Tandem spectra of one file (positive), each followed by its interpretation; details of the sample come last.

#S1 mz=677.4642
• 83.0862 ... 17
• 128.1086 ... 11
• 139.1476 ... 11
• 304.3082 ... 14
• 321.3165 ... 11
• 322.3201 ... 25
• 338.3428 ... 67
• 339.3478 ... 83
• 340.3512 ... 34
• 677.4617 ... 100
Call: Not annotated. Elutes at 17.1 min.

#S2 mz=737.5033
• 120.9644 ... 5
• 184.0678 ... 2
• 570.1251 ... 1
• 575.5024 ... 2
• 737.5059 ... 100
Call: Ion formula probably C36H74NaO13+. This ion alone may not settle the call. Elutes at 17.4 min.

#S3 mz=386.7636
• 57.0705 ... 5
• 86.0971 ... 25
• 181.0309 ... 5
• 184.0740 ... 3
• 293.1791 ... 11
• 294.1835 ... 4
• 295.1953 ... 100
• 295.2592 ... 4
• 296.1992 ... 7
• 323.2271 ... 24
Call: No annotation. Elutes at 17.7 min.

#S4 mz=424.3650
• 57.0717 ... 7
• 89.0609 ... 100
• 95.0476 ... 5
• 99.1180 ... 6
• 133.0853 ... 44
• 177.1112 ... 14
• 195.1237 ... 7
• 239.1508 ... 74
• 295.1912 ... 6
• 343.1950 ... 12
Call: Likely Laureth-5, CCCCCCCCCCCCOCCOCCOCCOCCOCCO or a close isomer (C22H46O6, [M+NH4]+). Class: Organooxygen compounds. Elutes at 17.2 min.
Annotated peaks: 99.1180: C7H15+; 195.1237: C8H19O5+; 239.1508: C10H23O6+
Structure candidates for C22H46O6 [M+NH4]+, most likely first: Laureth-5, CCCCCCCCCCCCOCCOCCOCCOCCOCCO 47%; CCCCCCCCCCC(C)OCCOCCOCCOCCOCCO 17%; CCCCCCCCCC(CC)OCCOCCOCCOCCOCCO 9%; CCCCCCCC(CCCC)OCCOCCOCCOCCOCCO 4%; something else 23%

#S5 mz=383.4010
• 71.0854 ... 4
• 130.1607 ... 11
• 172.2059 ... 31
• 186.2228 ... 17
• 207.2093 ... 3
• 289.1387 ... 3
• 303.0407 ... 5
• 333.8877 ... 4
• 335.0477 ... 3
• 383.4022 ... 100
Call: Ion formula probably C24H51N2O+. Elutes at 17.5 min.
Annotated peaks: 71.0854: C5H11+; 130.1607: C8H20N+; 172.2059: C11H26N+; 186.2228: C12H28N+; 383.4022: precursor

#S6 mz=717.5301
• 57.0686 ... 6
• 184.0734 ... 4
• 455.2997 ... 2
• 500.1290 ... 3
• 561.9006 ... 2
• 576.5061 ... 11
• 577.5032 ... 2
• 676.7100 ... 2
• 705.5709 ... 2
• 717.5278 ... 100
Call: Ion formula probably C39H75NO8P+. What was isolated is the M+1 isotope of that ion. Elutes at 17.2 min.

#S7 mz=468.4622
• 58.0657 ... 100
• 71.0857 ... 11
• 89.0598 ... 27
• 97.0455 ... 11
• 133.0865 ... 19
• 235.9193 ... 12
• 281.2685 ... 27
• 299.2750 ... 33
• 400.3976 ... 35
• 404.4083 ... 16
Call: Losses from the precursor: C5H8 to 400.3976. Elutes at 17.6 min.

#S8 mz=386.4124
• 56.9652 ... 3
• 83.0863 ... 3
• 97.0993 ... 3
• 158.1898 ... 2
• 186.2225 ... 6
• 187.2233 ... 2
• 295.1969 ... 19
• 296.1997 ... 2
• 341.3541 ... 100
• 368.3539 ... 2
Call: Losses from the precursor: C2H7N to 341.3541. Formula candidates: C23H52N3O+ (51% of fragment height). Elutes at 17.5 min.

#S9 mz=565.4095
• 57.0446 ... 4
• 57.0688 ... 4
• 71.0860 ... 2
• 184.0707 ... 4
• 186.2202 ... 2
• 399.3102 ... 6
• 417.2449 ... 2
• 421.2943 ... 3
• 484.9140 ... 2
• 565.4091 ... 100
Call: Unassigned. Elutes at 17.4 min.

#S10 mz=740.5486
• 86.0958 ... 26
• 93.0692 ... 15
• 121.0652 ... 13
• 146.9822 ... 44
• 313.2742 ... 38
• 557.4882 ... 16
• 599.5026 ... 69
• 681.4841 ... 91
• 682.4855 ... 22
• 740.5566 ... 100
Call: Unassigned. Elutes at 17.2 min.

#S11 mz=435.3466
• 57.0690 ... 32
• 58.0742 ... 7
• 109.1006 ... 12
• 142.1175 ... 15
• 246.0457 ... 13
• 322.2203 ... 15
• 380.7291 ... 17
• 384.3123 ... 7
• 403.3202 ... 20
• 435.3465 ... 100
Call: Losses from the precursor: CH4O to 403.3202. Elutes at 17.1 min.

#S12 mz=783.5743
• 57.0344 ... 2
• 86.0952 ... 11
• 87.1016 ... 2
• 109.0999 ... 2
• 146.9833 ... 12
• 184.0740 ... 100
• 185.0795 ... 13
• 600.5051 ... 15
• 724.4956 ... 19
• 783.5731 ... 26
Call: Losses from the precursor: C3H9N to 724.4956. Elutes at 17.4 min.

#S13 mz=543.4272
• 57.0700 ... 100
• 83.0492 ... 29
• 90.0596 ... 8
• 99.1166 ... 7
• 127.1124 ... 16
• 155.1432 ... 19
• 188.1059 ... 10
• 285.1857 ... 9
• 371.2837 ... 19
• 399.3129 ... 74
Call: Unassigned. Elutes at 17.4 min.

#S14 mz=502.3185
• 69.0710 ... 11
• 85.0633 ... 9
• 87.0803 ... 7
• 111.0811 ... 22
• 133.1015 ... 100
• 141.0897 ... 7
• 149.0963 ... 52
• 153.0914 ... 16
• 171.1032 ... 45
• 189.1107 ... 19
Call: Likely CCCc1ccc(C2OC(C(O)CO)C3OC(c4ccc(CCC)cc4)OC(CCC)C3O2)cc1 (C29H40O6, [M+NH4]+). Class: Benzene and substituted derivatives. Elutes at 17.1 min.
Annotated peaks: 69.0710: C5H9+; 87.0803: C5H11O+; 111.0811: C7H11O+; 133.1015: C10H13+; 149.0963: C10H13O+; 153.0914: C9H13O2+; 171.1032: C9H15O3+
Structure candidates for C29H40O6 [M+NH4]+, most likely first: CCCc1ccc(C2OC(C(O)CO)C3OC(c4ccc(CCC)cc4)OC(CCC)C3O2)cc1 77%; something else 23%

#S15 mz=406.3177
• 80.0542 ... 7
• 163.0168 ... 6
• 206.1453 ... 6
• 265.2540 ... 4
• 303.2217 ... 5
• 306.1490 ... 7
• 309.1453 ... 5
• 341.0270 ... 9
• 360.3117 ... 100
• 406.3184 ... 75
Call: Losses from the precursor: CH2O2 to 360.3117. Formula candidates: C21H44NO6+ (38% of fragment height). Elutes at 17.0 min.

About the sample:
Species: Mus musculus
Acquired on: 6545 Q-TOF LC/MS
Run details: material: bronchoalveolar lavage fluid; latitude and longitude as deposited: 40.00 N, 83.02 W; treatment: IL-10 engineered extracellular vesicles; extract: chloroform-methanol-water (1:3:1); health: ARDS (acute respiratory distress syndrome)
Data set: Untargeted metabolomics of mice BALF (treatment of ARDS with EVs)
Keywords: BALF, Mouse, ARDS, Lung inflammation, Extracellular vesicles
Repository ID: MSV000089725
